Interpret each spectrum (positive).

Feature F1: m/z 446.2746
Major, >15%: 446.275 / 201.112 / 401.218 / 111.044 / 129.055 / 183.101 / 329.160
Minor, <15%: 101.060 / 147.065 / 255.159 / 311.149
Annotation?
Tentative composition C22H40NO8+. May be an in-source fragment. It comes off at 9.6 min.
Peaks:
101.060: C5H9O2+
111.044: C6H7O2+
129.055: C6H9O3+
147.065: C6H11O4+
183.101: C10H15O3+
201.112: C10H17O4+
255.159: C14H23O4+ loss of C8H17NO4
329.160: C16H25O7+ loss of C6H15NO
401.218: C20H33O8+ loss of C2H7N
446.275: precursor

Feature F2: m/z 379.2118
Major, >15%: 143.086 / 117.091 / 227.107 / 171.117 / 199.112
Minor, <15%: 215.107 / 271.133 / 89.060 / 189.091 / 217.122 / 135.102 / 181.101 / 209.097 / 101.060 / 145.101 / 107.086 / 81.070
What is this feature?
Likely formula C21H30O6 ([M+H]+, ion C21H31O6+). It comes off at 9.6 min.
Peaks:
81.070: C6H9+
101.060: C5H9O2+
107.086: C8H11+
117.091: C6H13O2+
135.102: C6H15O3+
143.086: C11H11+
145.101: C11H13+
171.117: C13H15+
181.101: C14H13+ loss of C7H18O6
189.091: C12H13O2+ loss of C9H18O4
199.112: C14H15O+ loss of C7H16O5
215.107: C14H15O2+ loss of C7H16O4
217.122: C14H17O2+ loss of C7H14O4

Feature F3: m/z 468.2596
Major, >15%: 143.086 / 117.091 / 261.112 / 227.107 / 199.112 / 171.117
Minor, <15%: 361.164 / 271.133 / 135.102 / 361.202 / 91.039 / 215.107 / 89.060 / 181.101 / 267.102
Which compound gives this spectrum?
Tentative composition C24H38NO8+. It comes off at 9.5 min.
Peaks:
89.060: C4H9O2+
91.039: C3H7O3+
117.091: C6H13O2+
135.102: C6H15O3+
143.086: C11H11+
171.117: C13H15+
181.101: C14H13+
199.112: C14H15O+
215.107: C14H15O2+
227.107: C15H15O2+
261.112: C15H17O4+
361.202: C21H29O5+ loss of C3H9NO3

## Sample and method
Source given for the study: environmental samples
Instrument: Q Exactive
Study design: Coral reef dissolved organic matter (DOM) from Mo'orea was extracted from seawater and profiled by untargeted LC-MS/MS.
Material: seawater DOM (PPL extract)
Method: Q Exactive LC-MS/MS, PPL extract
Setting: coral reef, Mo'orea
Study: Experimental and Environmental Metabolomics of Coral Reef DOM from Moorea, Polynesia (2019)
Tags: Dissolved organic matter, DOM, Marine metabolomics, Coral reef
